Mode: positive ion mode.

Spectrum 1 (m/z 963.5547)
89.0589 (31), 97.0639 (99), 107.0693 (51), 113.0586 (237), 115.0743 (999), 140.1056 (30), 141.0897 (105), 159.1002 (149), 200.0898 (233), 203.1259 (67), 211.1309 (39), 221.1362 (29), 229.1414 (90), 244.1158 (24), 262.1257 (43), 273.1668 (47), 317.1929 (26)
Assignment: By mass alone: 159.1002 C8H15O3+, 141.0897 C8H13O2+, 115.0743 C6H11O2+, 113.0586 C6H9O2+, 107.0693 C4H11O3+, 97.0639 C6H9O+. tR 338 s.

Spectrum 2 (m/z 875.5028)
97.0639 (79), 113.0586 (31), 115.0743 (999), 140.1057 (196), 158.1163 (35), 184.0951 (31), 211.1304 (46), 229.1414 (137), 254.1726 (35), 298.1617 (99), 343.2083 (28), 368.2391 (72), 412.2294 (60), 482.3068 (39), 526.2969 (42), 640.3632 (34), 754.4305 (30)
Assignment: By mass alone: 140.1057 C8H14NO+, 115.0743 C6H11O2+, 97.0639 C6H9O+. tR 342 s.

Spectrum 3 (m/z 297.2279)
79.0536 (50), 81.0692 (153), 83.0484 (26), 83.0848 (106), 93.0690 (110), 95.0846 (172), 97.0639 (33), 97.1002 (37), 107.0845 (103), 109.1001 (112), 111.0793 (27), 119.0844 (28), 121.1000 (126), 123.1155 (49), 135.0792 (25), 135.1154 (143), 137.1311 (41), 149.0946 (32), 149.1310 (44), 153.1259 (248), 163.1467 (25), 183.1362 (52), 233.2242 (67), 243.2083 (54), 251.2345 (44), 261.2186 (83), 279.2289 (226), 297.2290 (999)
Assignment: By mass alone: 163.1467 C12H19+, 149.1310 C11H17+, 137.1311 C10H17+, 135.1154 C10H15+, 123.1155 C9H15+, 121.1000 C9H13+, 119.0844 C9H11+, 109.1001 C8H13+, 107.0845 C8H11+, 97.1002 C7H13+, 97.0639 C6H9O+, 95.0846 C7H11+, 93.0690 C7H9+, 83.0848 C6H11+, 83.0484 C5H7O+, 81.0692 C6H9+, 79.0536 C6H7+. tR 335 s.

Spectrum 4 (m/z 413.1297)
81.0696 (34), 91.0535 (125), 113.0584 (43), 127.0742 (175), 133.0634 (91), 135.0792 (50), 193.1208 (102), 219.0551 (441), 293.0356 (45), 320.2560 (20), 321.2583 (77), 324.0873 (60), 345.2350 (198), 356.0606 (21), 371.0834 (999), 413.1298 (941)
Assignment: Losses from the precursor: C3H6 to 371.0834. By mass alone: 135.0792 C9H11O+, 127.0742 C7H11O2+, 91.0535 C7H7+. tR 341 s.

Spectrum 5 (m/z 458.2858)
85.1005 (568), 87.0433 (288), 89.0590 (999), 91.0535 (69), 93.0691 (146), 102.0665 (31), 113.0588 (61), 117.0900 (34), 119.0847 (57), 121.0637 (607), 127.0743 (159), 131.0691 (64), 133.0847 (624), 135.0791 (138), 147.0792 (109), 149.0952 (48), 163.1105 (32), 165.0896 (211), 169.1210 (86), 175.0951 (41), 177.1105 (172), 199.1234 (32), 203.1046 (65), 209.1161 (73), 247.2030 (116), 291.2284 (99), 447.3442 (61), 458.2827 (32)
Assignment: Tentative composition C27H40NO5+. Confidence 0.89. tR 326 s.
Peak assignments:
  m/z 458.2827 C27H40NO5+ (precursor)
  m/z 291.2284 C19H31O2+
  m/z 247.2030 C17H27O+
  m/z 209.1161 C12H17O3+
  m/z 203.1046 C13H15O2+
  m/z 175.0951 C8H15O4+
  m/z 169.1210 C10H17O2+
  m/z 165.0896 C10H13O2+
  m/z 149.0952 C10H13O+
  m/z 147.0792 C10H11O+
  m/z 135.0791 C9H11O+
  m/z 131.0691 C6H11O3+
  m/z 127.0743 C7H11O2+
  m/z 121.0637 C8H9O+
  m/z 119.0847 C9H11+
  m/z 113.0588 C6H9O2+
  m/z 93.0691 C7H9+
  m/z 91.0535 C7H7+
  m/z 87.0433 C4H7O2+
  m/z 85.1005 C6H13+

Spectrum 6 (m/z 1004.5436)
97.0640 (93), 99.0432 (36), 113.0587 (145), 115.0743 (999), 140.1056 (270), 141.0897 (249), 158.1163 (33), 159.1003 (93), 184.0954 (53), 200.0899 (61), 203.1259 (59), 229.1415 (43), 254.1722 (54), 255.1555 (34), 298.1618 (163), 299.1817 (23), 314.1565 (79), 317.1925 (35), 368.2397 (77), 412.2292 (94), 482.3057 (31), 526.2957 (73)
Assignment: By mass alone: 159.1003 C8H15O3+, 141.0897 C8H13O2+, 140.1056 C8H14NO+, 115.0743 C6H11O2+, 113.0587 C6H9O2+, 97.0640 C6H9O+. tR 346 s.

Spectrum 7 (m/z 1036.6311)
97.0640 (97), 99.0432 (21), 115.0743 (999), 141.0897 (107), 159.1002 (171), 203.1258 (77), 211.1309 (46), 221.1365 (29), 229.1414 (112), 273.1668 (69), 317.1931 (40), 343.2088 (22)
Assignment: By mass alone: 159.1002 C8H15O3+, 141.0897 C8H13O2+, 115.0743 C6H11O2+, 97.0640 C6H9O+. tR 343 s.

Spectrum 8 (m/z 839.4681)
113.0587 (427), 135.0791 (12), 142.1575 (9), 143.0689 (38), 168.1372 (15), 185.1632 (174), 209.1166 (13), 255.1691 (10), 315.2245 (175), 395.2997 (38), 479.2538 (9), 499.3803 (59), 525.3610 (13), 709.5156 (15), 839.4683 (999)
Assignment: By mass alone: 143.0689 C7H11O3+, 113.0587 C6H9O2+. tR 330 s.

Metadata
Sample origin: Homo sapiens
Instrument: Q Exactive
Extract: methanol-water (1:1)
Material: tooth powder
Clinical group: no disease reported
Method: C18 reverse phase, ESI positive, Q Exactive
Title: phase2 1000 teeth
Repository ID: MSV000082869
